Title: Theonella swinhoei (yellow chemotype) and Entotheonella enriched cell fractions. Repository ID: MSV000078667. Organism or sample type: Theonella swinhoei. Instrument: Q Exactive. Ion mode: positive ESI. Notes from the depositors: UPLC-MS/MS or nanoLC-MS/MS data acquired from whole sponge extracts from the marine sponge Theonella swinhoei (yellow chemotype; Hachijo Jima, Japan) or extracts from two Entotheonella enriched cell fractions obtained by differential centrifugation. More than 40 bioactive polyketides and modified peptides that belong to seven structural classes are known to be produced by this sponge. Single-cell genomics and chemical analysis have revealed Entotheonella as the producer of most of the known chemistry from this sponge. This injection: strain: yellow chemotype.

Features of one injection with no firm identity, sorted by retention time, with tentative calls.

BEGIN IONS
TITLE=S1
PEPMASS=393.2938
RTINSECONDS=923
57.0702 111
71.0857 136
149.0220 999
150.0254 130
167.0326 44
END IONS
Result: Ion C22H42NaO4+, likely [M+Na]+ of C22H42O4; structure open.

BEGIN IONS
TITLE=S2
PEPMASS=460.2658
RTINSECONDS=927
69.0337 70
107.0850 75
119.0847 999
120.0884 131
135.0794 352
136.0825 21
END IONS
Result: Fragments with one fitting formula: 135.0794 C9H11O+, 119.0847 C9H11+, 107.0850 C8H11+, 69.0337 C4H5O+.

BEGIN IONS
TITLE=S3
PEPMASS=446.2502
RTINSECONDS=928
69.0335 60 C4H5O+
71.0859 115 C5H11+
73.0285 41 C3H5O2+
74.0965 37
82.9890 72
85.1006 38
90.0747 36
107.0849 82 C8H11+
107.9662 51
119.0848 999 C9H11+
120.0883 59
129.0528 35
135.0793 348 C9H11O+
254.9089 41
308.2481 38
356.6571 35
END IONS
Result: Ion C25H36NO6+, likely [M+NH4]+ of C25H32O6; structure open.
Ranked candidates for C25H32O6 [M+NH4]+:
- Cc1ccc(C2OC(C(O)CO)C3OC(c4ccc(C)c(C)c4)OC(C)C3O2)cc1C, p=0.13
- Cc1ccc(C2OC3COC(c4ccc(C(C)C)cc4)OC3C(C(O)CO)O2)cc1C, p=0.09
- Cc1ccc(C2OCC3OC(c4ccc(C(C)C)cc4)OC(C(O)CO)C3O2)cc1C, p=0.05
- something else, p=0.73

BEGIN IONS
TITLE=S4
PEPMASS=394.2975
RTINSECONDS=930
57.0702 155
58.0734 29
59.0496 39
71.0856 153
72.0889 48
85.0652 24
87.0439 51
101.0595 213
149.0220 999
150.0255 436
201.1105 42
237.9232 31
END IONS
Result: Ion formula C22H42NaO4+; adduct and structure open. The selected precursor is its M+1 isotope peak.

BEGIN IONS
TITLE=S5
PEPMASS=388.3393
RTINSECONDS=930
57.0702 160 C4H9+
71.0856 234 C5H11+
101.0592 154 C5H9O2+
111.0434 158 C6H7O2+
129.0536 294 C6H9O3+
130.0568 24
147.0639 232 C6H11O4+
149.0220 999
167.0320 44
END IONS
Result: Ion formula C22H46NO4+; adduct and structure open. Likely class: Fatty Acyls. A better scan would help confirm this.

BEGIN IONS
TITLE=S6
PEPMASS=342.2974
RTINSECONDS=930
57.0339 80 C3H5O+
73.0470 69
89.0595 376
91.0570 429
133.0849 204
342.2970 999 precursor
END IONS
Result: Ion formula C20H40NO3+; adduct and structure open. A better scan would help confirm this.

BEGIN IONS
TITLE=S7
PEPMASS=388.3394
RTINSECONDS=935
57.0702 214 C4H9+ (piece *CCCC)
71.0856 281 C5H11+
83.0489 48 C5H7O+
89.0594 25
101.0592 430 C5H9O2+
111.0434 533 C6H7O2+
112.0465 21
129.0536 999 C6H9O3+
130.0569 53
147.0638 704 C6H11O4+
148.0673 57
END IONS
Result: [M+NH4]+ of C22H42O4, probably Di(2-ethylhexyl) adipate, CCCCC(CC)COC(=O)CCCCC(=O)OCC(CC)CCCC. Likely class: Fatty Acyls.
Ranked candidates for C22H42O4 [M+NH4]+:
- Di(2-ethylhexyl) adipate, CCCCC(CC)COC(=O)CCCCC(=O)OCC(CC)CCCC, p=0.78
- something else, p=0.22

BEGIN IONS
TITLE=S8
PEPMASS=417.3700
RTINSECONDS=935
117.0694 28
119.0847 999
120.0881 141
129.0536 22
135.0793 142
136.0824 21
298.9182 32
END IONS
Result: Ranked ion formulas (unconfirmed): C28H49O2+ 0.68. Top candidate: [M+H]+ of C28H48O2. Assuming C28H49O2+: assigned ions: 135.0793 C9H11O+, 119.0847 C9H11+.

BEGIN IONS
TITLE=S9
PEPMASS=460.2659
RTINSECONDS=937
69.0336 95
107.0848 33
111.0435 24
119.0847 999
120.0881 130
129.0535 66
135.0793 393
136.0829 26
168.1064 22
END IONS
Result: Fragments with one fitting formula: 119.0847 C9H11+, 69.0336 C4H5O+.

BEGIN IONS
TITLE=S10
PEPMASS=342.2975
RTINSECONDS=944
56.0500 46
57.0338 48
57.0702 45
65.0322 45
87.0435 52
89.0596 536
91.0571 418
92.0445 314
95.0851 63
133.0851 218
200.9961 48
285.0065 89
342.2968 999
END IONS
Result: Ion formula C20H40NO3+; adduct and structure open. A better scan would help confirm this.

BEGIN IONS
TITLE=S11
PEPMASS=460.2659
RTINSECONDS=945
69.0336 77 C4H5O+
107.0851 85 C8H11+
111.0436 27
119.0848 999 C9H11+
120.0881 108
129.0540 31
135.0793 356 C9H11O+
136.0831 48
147.0634 30
END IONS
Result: Ion C26H38NO6+, likely [M+NH4]+ of C26H34O6; structure open. A better scan would help confirm this.

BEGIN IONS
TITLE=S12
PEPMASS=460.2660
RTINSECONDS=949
69.0337 65 C4H5O+
107.0851 82 C8H11+
111.0433 31
119.0848 999 C9H11+
120.0883 110
129.0535 46 C6H9O3+
135.0793 354 C9H11O+
136.0825 51
END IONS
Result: Ion C26H38NO6+, likely [M+NH4]+ of C26H34O6; structure open. A better scan would help confirm this.

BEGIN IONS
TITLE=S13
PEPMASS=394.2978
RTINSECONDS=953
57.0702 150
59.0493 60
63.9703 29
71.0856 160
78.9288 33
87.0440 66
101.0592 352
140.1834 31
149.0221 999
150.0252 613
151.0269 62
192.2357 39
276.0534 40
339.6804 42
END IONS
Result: Fragments with one fitting formula: 101.0592 C5H9O2+, 87.0440 C4H7O2+, 71.0856 C5H11+, 59.0493 C3H7O+, 57.0702 C4H9+.

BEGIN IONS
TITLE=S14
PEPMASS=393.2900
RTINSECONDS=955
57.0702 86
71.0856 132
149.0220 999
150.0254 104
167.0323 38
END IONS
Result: Fragments with one fitting formula: 71.0856 C5H11+, 57.0702 C4H9+.

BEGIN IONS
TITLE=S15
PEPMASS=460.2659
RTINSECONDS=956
64.0091 53
65.0356 47
69.0334 50 C4H5O+
119.0847 999 C9H11+
120.0884 55
133.0635 324 C9H9O+
135.0792 344 C9H11O+
196.1199 53
236.1467 228 C10H22NO5+
328.7088 54
334.7552 59
447.7115 61
END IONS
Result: Ion formula probably C26H38NO6+.

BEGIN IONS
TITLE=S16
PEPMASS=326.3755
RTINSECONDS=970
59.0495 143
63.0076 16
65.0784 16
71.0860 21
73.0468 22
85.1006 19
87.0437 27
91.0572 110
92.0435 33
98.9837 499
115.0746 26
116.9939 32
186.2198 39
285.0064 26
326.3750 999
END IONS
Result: Ion formula probably C22H48N+.

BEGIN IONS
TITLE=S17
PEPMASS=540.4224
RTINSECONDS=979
51.9672 36
62.0605 48 C2H8NO+
81.0695 223 C6H9+
84.0806 50 C5H10N+
102.0909 336 C5H12NO+
121.8808 45
123.1158 414 C9H15+
229.9048 45
258.8374 52
283.2612 644 C18H35O2+
284.2643 60
340.3180 999 C21H42NO2+
341.3208 215
END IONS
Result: Ion C31H58NO6+, likely [M+H]+ of C31H57NO6; structure open. Likely class: Fatty Acyls.
Ranked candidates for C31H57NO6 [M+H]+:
- CCCCCCCCCCCCCCCC(=O)OCCN1C(C)(C)CC(OC(=O)CCC(=O)O)CC1(C)C (in silico), p=0.23
- something else, p=0.77

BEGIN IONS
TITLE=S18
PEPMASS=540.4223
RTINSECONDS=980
57.0703 28
62.0603 32
81.0698 225 C6H9+
84.0806 117 C5H10N+
102.0910 505 C5H12NO+
123.1161 553 C9H15+
129.0556 28
242.2352 37
283.2603 729 C18H35O2+
284.2640 231
334.3271 35
340.3179 999 C21H42NO2+
341.3216 309
350.4211 36
366.3330 41 C23H44NO2+
END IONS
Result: Ion C31H58NO6+, likely [M+H]+ of C31H57NO6; structure open. Likely class: Fatty Acyls.
Ranked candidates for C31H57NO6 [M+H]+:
- CCCCCCCCCCCCCCCC(=O)OCCN1C(C)(C)CC(OC(=O)CCC(=O)O)CC1(C)C (in silico), p=0.23
- something else, p=0.77

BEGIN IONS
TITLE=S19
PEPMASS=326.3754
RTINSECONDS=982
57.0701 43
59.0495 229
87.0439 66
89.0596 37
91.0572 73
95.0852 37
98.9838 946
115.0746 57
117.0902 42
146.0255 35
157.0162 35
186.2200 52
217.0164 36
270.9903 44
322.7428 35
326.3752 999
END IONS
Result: Ion formula probably C22H48N+. Some main peaks are unassigned, so the spectrum may be mixed.

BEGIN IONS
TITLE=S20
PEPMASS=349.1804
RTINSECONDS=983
57.0702 205 C4H9+
101.0592 144 C5H9O2+
111.9561 27
125.0404 53 C7H9S+
155.0148 42 C7H7O2S+
155.1049 49 C9H15O2+
185.0610 67 C9H13O2S+
211.0764 449 C11H15O2S+
212.0798 37
276.1129 31
293.1179 331 C16H21O3S+ loss of C4H8
294.1217 102
305.1433 27
306.1214 28
317.1533 136
332.1766 570 C20H28O2S+•
332.9440 31
333.1804 119
349.1798 999 precursor
END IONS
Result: Ion formula probably C20H29O3S+.

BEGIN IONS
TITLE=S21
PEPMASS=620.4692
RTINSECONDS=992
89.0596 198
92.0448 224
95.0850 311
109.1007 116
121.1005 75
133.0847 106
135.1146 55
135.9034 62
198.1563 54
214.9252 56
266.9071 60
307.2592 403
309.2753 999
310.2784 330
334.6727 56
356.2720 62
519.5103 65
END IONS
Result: Fragments with one fitting formula: 121.1005 C9H13+, 109.1007 C8H13+, 95.0850 C7H11+, 89.0596 C4H9O2+. Often a marker: 89.0596 (polyethylene glycol unit); isomers are possible.

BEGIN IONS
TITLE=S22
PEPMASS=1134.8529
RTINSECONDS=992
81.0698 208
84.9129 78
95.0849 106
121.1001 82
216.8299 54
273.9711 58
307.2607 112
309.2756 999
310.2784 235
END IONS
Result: Fragments with one fitting formula: 121.1001 C9H13+, 95.0849 C7H11+, 81.0698 C6H9+.
